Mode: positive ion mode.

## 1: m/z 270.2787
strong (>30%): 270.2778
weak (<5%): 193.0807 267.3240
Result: Best ion formula, uncertain: C17H36NO+. A better scan would help confirm this. Retention time: 7.7 min.

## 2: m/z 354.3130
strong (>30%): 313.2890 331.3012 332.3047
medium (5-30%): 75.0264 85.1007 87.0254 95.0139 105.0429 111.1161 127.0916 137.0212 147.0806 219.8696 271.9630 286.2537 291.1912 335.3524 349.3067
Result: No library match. No confident formula. Fragments with one fitting formula: 111.1161 C8H15+, 85.1007 C6H13+. Retention time: 8.1 min.

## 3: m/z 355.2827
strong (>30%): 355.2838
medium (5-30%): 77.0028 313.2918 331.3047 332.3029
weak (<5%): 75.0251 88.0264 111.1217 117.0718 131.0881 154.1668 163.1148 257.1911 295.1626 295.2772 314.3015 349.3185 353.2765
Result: Composition C21H39O4+; not identified further. A better scan would help confirm this. Retention time: 6.8 min.

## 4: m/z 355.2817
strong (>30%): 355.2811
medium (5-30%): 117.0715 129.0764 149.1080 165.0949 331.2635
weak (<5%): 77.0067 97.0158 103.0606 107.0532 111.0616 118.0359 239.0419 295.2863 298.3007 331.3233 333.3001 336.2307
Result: Best ion formula, uncertain: C21H39O4+. A better scan would help confirm this. Retention time: 6.8 min.

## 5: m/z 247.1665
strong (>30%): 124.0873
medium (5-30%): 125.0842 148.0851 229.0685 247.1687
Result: Best ion formula, uncertain: C12H19N6+. Retention time: 7.6 min.
Assigned peaks: 124.0873 C6H10N3+; 247.1687 C12H19N6+ precursor

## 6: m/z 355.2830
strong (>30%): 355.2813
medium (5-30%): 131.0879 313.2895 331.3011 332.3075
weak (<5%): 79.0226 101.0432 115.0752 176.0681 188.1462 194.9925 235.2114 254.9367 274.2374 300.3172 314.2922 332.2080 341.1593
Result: Composition C21H39O4+; not identified further. A better scan would help confirm this. Retention time: 6.9 min.

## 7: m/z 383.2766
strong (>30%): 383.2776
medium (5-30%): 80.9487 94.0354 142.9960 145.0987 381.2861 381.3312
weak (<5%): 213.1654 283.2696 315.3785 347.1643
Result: Best ion formula, uncertain: C22H39O5+. A better scan would help confirm this. Retention time: 7.4 min.

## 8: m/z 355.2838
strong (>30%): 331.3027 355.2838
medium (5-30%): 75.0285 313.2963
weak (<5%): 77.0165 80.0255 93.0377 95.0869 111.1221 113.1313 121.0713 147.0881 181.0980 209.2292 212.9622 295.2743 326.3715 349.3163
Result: Composition C21H39O4+; not identified further. A better scan would help confirm this. Retention time: 6.8 min.

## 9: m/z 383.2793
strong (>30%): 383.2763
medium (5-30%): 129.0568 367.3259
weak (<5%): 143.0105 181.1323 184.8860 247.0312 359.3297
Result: Best ion formula, uncertain: C22H39O5+. Retention time: 7.4 min.

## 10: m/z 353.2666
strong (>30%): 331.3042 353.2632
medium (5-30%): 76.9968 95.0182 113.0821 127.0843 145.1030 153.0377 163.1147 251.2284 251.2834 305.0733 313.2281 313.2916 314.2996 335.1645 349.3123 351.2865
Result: Best ion formula, uncertain: C19H38NaO4+. This ion alone may not settle the call. Much of the strong signal is not assigned to this ion. Retention time: 7.2 min.

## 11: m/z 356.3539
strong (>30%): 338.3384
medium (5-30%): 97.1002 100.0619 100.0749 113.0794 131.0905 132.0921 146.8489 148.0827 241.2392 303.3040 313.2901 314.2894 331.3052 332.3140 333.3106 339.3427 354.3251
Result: Best ion formula, uncertain: C22H46NO2+. Retention time: 7.2 min.

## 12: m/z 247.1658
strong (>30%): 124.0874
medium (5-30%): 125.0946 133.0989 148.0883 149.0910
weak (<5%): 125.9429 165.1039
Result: Best ion formula, uncertain: C12H19N6+. A better scan would help confirm this. Retention time: 7.6 min.
Assigned peaks: 124.0874 C6H10N3+

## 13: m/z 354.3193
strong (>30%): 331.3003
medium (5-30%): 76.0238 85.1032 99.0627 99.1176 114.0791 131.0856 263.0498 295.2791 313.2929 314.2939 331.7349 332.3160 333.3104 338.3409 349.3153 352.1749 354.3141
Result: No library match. No confident formula. Fragments with one fitting formula: 131.0856 C10H11+, 99.1176 C7H15+. Retention time: 7.3 min.

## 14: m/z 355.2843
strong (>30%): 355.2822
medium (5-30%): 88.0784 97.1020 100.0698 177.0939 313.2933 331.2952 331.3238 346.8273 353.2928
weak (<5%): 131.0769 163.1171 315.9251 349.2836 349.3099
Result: Composition C21H39O4+; not identified further. A better scan would help confirm this. Retention time: 6.9 min.

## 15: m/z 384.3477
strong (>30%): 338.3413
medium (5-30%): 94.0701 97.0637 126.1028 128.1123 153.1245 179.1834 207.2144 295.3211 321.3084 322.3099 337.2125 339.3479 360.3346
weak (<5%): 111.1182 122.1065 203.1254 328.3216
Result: C23H46NO3+; most likely C23H45NO3 as [M+H]+. No structure assigned. Retention time: 7.7 min.
Assigned peaks: 97.0637 C6H9O+; 322.3099 C21H40NO+; 328.3216 C20H42NO2+; 338.3413 C22H44NO+

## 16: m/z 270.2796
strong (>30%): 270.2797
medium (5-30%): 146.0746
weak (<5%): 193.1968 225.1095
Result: Best ion formula, uncertain: C17H36NO+. Retention time: 7.7 min.

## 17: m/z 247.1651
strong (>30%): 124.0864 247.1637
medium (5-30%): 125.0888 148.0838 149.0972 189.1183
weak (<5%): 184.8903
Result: Best ion formula, uncertain: C12H19N6+. A better scan would help confirm this. Retention time: 7.5 min.
Assigned peaks: 124.0864 C6H10N3+; 247.1637 C12H19N6+ precursor

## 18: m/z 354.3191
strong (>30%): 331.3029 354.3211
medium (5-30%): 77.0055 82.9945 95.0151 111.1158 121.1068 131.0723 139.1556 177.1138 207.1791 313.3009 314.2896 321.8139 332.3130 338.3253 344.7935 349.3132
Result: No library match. No confident formula. Fragments with one fitting formula: 111.1158 C8H15+. Retention time: 7.5 min.

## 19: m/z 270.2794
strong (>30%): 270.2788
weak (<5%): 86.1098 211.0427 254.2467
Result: Best ion formula, uncertain: C17H36NO+. Retention time: 7.6 min.
Chance of each structure: Capsi-amide, CC(=O)NCCCCCCCCCCCCC(C)C as [M+H]+, p=10%; CC[N+](CC)(CC)COC1CC(C)CCC1C(C)C as [M]+, p=4%; something else, p=86%
Assigned peaks: 254.2467 C16H32NO+; 270.2788 C17H36NO+ precursor

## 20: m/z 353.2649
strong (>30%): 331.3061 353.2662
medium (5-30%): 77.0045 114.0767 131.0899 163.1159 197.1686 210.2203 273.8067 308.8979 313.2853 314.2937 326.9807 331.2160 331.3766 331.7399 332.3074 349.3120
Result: Best ion formula, uncertain: C19H38NaO4+. This ion alone may not settle the call. Much of the strong signal is not assigned to this ion. Retention time: 7.2 min.

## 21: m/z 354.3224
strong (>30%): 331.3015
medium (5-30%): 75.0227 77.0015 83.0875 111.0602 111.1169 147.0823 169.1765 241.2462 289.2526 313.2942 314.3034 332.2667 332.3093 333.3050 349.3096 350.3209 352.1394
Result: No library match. No confident formula. Fragments with one fitting formula: 111.1169 C8H15+. Retention time: 7.9 min.

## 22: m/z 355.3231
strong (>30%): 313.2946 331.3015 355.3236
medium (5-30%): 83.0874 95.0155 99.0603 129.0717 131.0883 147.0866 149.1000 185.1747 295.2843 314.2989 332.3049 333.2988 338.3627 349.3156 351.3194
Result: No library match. No confident formula. Retention time: 8.0 min.

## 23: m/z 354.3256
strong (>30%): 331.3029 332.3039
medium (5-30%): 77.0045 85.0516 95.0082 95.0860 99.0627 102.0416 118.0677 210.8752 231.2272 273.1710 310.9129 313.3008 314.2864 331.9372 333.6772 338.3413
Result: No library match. No confident formula. Fragments with one fitting formula: 95.0860 C7H11+. Retention time: 8.1 min.

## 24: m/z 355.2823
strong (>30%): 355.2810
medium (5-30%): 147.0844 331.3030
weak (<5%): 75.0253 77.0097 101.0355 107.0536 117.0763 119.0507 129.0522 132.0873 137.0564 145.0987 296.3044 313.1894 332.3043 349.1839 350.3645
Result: Best ion formula, uncertain: C21H39O4+. A better scan would help confirm this. Retention time: 6.9 min.

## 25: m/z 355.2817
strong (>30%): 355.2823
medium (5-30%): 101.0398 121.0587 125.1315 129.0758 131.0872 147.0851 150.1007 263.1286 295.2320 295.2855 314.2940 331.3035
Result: Best ion formula, uncertain: C21H39O4+. A better scan would help confirm this. Retention time: 6.8 min.

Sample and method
Organism listed for the study: Homo sapiens
MS platform: maXis
Study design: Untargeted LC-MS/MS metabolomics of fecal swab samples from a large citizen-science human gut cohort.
Data set: AmericanGut3K dataset
MassIVE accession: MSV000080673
